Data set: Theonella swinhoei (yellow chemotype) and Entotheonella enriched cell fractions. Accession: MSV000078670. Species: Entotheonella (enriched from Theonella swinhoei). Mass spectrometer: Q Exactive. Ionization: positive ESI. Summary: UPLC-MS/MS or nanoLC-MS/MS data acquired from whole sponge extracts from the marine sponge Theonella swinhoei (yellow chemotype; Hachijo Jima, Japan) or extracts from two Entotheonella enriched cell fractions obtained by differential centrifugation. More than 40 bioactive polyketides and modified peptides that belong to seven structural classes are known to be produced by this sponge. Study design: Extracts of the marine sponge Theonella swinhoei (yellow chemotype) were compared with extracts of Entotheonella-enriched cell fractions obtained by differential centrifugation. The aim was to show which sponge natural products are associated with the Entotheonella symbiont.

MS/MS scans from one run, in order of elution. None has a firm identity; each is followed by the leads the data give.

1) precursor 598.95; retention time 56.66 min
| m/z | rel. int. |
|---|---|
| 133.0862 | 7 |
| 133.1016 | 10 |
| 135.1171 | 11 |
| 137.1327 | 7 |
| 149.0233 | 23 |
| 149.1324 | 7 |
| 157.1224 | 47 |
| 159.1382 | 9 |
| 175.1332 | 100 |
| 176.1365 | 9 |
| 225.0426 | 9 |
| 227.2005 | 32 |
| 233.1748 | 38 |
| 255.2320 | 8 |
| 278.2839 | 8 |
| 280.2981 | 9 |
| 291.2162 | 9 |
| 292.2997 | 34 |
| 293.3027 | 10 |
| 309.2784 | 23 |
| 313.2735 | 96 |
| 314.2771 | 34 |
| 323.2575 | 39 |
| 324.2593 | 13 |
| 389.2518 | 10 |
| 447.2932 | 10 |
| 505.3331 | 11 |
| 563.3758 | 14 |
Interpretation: Fragments with one fitting formula: 159.1382 C9H19O2+, 137.1327 C10H17+, 135.1171 C10H15+.

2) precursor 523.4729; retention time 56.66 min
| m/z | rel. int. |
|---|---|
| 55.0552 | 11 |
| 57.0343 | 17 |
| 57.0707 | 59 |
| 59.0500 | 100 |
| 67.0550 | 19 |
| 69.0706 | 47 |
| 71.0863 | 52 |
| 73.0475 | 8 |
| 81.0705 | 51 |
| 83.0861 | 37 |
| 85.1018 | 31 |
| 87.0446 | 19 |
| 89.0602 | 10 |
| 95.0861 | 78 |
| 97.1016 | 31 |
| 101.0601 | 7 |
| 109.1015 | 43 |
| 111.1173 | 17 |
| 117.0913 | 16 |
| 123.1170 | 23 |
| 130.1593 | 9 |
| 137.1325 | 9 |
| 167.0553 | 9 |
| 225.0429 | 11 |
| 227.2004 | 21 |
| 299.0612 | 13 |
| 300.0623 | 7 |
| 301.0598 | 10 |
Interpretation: Fragments with one fitting formula: 137.1325 C10H17+, 130.1593 C8H20N+, 123.1170 C9H15+, 117.0913 C6H13O2+, 111.1173 C8H15+, 109.1015 C8H13+, 101.0601 C5H9O2+, 97.1016 C7H13+, 95.0861 C7H11+, 89.0602 C4H9O2+, 87.0446 C4H7O2+, 85.1018 C6H13+, 83.0861 C6H11+, 81.0705 C6H9+, 71.0863 C5H11+, 69.0706 C5H9+, 67.0550 C5H7+, 59.0500 C3H7O+, 57.0343 C3H5O+.

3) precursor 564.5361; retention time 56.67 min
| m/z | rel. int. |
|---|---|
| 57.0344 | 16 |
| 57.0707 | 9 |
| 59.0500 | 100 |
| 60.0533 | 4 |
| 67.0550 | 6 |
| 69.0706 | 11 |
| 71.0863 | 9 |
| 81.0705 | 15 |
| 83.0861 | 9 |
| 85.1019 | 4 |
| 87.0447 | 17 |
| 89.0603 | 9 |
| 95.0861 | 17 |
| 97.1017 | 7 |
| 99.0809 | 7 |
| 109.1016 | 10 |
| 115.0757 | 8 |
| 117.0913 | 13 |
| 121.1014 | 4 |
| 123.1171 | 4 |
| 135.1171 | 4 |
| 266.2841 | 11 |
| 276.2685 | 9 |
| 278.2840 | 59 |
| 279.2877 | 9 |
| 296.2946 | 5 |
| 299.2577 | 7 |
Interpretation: Fragments with one fitting formula: 117.0913 C6H13O2+, 115.0757 C6H11O2+, 109.1016 C8H13+, 99.0809 C6H11O+, 97.1017 C7H13+, 95.0861 C7H11+, 89.0603 C4H9O2+, 87.0447 C4H7O2+, 83.0861 C6H11+, 81.0705 C6H9+, 71.0863 C5H11+, 69.0706 C5H9+, 67.0550 C5H7+, 59.0500 C3H7O+.

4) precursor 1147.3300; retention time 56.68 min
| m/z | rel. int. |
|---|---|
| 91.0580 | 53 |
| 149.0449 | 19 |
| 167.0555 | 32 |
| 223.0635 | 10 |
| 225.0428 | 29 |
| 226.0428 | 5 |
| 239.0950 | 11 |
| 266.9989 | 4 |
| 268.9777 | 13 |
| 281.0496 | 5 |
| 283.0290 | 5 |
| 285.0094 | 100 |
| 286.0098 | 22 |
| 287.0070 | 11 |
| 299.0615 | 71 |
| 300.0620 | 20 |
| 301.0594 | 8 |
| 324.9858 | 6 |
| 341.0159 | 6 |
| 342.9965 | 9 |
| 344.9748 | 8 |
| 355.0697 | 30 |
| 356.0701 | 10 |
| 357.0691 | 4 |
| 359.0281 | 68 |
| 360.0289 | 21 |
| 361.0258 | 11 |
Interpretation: Reads as siloxane background ion.

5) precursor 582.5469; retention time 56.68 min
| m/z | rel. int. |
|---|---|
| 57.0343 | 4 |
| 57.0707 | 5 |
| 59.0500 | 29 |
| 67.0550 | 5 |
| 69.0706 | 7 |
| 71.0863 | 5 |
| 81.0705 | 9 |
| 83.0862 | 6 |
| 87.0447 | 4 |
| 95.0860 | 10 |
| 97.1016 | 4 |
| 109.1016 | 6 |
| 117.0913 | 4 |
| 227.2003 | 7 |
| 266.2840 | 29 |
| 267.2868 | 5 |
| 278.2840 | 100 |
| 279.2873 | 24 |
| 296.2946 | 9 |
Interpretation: Fragments with one fitting formula: 109.1016 C8H13+, 95.0860 C7H11+, 83.0862 C6H11+, 81.0705 C6H9+, 69.0706 C5H9+, 59.0500 C3H7O+, 57.0707 C4H9+.

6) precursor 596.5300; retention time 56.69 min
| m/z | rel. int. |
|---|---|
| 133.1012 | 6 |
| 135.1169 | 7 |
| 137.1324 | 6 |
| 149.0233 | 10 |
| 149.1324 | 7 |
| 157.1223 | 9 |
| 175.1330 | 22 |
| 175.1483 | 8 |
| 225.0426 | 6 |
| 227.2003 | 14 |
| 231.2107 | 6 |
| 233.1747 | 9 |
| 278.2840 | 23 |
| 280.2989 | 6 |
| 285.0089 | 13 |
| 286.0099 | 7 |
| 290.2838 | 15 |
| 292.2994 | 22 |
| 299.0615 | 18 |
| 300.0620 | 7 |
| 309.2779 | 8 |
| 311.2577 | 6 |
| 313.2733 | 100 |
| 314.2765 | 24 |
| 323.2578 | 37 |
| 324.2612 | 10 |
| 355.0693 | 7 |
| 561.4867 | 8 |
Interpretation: Fragments with one fitting formula: 135.1169 C10H15+.

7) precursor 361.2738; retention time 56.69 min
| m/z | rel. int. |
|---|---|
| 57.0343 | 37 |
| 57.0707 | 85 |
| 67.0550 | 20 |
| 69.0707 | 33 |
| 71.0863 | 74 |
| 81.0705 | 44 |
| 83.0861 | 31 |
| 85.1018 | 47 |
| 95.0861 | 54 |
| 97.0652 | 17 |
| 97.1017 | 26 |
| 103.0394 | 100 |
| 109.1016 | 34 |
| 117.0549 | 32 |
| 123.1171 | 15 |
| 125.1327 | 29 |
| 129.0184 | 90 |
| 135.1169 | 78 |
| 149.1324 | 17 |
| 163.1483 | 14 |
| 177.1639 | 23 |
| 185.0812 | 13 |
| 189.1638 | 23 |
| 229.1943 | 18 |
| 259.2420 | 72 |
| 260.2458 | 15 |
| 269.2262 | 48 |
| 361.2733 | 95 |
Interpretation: Fragments with one fitting formula: 163.1483 C12H19+, 135.1169 C10H15+, 125.1327 C9H17+, 123.1171 C9H15+, 117.0549 C5H9O3+, 109.1016 C8H13+, 103.0394 C4H7O3+, 97.1017 C7H13+, 97.0652 C6H9O+, 95.0861 C7H11+, 85.1018 C6H13+, 83.0861 C6H11+, 81.0705 C6H9+, 71.0863 C5H11+, 69.0707 C5H9+, 67.0550 C5H7+, 57.0707 C4H9+, 57.0343 C3H5O+.

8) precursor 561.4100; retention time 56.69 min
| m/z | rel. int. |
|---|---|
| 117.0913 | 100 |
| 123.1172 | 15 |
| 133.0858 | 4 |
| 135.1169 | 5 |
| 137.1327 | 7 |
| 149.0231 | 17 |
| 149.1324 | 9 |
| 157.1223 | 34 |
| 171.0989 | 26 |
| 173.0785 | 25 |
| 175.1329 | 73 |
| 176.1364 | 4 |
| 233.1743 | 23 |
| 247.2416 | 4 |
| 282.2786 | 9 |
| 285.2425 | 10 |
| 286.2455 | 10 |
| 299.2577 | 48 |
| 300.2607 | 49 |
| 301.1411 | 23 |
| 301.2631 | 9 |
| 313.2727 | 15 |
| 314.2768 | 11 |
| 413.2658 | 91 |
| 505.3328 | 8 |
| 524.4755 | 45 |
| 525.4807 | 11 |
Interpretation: Fragments with one fitting formula: 137.1327 C10H17+, 123.1172 C9H15+, 117.0913 C6H13O2+.

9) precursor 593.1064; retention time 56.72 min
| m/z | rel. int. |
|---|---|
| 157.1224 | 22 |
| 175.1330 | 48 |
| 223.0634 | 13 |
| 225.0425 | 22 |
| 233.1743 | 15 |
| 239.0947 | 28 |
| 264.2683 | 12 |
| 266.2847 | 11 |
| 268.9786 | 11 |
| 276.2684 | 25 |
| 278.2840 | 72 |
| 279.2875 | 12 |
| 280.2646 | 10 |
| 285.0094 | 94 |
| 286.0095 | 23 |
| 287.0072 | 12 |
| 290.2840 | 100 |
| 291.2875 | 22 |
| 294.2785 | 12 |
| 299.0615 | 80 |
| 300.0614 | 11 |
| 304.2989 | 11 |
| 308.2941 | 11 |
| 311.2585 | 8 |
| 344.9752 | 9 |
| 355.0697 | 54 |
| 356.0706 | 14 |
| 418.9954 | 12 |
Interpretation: Reads as siloxane background ion. A better scan would help confirm this.

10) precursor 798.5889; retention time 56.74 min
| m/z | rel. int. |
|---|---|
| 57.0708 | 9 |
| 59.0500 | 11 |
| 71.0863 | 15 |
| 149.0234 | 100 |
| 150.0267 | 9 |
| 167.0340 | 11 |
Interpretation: Fragments with one fitting formula: 71.0863 C5H11+, 59.0500 C3H7O+.

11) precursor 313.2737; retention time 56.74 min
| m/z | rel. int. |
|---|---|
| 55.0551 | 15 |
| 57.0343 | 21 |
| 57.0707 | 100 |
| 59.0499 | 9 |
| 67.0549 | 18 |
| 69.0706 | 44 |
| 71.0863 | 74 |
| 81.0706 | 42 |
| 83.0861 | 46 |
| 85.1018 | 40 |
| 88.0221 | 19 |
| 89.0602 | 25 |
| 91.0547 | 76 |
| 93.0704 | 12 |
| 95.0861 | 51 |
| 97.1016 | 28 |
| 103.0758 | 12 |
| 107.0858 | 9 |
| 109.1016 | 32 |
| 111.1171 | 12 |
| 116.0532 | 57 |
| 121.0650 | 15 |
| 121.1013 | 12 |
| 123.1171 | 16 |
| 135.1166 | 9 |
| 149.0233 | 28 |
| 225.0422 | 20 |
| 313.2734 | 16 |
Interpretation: Fragments with one fitting formula: 123.1171 C9H15+, 111.1171 C8H15+, 109.1016 C8H13+, 107.0858 C8H11+, 103.0758 C5H11O2+, 97.1016 C7H13+, 95.0861 C7H11+, 93.0704 C7H9+, 91.0547 C7H7+, 89.0602 C4H9O2+, 85.1018 C6H13+, 83.0861 C6H11+, 81.0706 C6H9+, 71.0863 C5H11+, 69.0706 C5H9+, 67.0549 C5H7+, 59.0499 C3H7O+, 57.0707 C4H9+, 57.0343 C3H5O+, 55.0551 C4H7+. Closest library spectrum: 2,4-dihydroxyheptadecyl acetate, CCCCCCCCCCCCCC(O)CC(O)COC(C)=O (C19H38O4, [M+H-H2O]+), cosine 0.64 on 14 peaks; too weak to name it.

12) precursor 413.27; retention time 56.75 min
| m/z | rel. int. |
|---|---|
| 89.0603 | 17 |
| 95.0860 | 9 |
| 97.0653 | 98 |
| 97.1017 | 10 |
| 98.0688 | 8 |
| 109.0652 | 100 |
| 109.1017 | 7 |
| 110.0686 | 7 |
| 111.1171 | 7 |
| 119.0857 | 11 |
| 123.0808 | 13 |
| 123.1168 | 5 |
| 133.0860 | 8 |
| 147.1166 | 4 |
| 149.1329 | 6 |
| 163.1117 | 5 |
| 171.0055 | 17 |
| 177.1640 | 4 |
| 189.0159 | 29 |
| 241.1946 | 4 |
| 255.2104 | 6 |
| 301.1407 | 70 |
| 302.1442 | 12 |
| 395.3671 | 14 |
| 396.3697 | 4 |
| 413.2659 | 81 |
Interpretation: Fragments with one fitting formula: 149.1329 C11H17+, 123.1168 C9H15+, 123.0808 C8H11O+, 119.0857 C9H11+, 111.1171 C8H15+, 109.1017 C8H13+, 109.0652 C7H9O+, 97.1017 C7H13+, 97.0653 C6H9O+, 95.0860 C7H11+, 89.0603 C4H9O2+.

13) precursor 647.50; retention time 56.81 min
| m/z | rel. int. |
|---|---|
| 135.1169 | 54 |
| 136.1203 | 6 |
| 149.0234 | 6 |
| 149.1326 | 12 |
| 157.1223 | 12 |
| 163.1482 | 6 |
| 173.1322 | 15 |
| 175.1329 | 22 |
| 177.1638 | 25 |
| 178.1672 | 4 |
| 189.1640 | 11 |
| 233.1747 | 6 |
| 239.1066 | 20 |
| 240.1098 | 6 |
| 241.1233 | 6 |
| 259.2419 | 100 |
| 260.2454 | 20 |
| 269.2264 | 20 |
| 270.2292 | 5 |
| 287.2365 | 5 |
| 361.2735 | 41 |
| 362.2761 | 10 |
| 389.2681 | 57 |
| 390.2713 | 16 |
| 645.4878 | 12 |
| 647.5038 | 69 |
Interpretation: Fragments with one fitting formula: 163.1482 C12H19+, 149.1326 C11H17+, 135.1169 C10H15+.

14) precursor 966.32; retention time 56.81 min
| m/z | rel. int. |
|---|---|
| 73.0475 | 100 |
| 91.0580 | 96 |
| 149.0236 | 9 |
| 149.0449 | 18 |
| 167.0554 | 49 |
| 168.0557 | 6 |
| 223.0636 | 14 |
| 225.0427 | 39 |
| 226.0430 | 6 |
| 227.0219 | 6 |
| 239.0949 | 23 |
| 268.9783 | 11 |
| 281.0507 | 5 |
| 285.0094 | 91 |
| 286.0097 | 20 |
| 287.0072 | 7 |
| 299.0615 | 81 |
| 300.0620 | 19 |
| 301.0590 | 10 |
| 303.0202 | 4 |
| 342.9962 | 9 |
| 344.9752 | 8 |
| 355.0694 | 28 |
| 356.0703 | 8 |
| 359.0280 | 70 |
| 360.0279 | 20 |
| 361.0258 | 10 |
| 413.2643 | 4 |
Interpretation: Reads as siloxane background ion.

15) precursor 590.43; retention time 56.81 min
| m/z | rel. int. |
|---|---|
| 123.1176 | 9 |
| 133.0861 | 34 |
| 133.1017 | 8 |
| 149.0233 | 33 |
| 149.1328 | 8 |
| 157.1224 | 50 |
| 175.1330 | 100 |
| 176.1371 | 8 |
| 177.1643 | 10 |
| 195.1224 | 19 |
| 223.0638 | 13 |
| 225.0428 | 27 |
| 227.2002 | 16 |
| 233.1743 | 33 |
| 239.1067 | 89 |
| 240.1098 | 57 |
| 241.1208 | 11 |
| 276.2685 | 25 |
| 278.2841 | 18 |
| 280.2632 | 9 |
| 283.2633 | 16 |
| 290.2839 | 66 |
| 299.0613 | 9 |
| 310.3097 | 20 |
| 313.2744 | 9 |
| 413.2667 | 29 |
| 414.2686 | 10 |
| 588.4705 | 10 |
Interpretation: Fragments with one fitting formula: 149.1328 C11H17+, 123.1176 C9H15+.

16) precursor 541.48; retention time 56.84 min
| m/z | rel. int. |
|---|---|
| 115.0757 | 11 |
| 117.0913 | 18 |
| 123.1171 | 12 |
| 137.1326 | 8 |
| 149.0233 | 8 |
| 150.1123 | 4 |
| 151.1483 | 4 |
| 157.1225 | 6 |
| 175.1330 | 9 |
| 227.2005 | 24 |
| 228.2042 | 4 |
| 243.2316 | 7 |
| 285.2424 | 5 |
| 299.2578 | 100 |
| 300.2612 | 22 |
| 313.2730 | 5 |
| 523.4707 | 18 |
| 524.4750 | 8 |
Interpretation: Fragments with one fitting formula: 137.1326 C10H17+, 123.1171 C9H15+, 117.0913 C6H13O2+, 115.0757 C6H11O2+.

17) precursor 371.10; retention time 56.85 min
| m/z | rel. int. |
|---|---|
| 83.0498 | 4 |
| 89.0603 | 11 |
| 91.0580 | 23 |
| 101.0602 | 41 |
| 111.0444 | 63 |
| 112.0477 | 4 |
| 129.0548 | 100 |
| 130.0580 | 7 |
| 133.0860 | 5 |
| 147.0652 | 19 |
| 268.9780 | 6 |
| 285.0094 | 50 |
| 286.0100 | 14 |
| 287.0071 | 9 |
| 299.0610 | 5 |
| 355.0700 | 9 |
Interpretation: Fragments with one fitting formula: 129.0548 C6H9O3+, 111.0444 C6H7O2+, 101.0602 C5H9O2+, 89.0603 C4H9O2+.

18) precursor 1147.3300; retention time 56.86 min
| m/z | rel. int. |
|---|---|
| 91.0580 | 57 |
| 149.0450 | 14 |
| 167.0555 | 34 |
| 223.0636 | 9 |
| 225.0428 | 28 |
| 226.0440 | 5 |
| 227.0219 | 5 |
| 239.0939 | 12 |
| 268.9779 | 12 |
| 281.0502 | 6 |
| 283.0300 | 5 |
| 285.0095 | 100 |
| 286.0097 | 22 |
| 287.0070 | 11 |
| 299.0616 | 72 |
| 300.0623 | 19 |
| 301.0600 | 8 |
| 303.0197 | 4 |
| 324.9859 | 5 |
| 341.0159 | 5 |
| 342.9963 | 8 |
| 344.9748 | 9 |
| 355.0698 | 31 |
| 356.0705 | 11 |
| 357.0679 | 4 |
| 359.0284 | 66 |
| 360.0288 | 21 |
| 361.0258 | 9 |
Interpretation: Reads as siloxane background ion.

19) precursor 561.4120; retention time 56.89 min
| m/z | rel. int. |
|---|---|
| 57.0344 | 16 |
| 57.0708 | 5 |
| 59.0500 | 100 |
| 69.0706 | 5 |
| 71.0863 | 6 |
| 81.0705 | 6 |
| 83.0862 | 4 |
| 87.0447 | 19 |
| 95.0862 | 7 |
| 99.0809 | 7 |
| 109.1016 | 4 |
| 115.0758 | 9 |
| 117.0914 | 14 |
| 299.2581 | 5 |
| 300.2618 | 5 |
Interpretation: Fragments with one fitting formula: 117.0914 C6H13O2+, 115.0758 C6H11O2+, 99.0809 C6H11O+, 95.0862 C7H11+, 87.0447 C4H7O2+, 81.0705 C6H9+, 71.0863 C5H11+, 59.0500 C3H7O+.
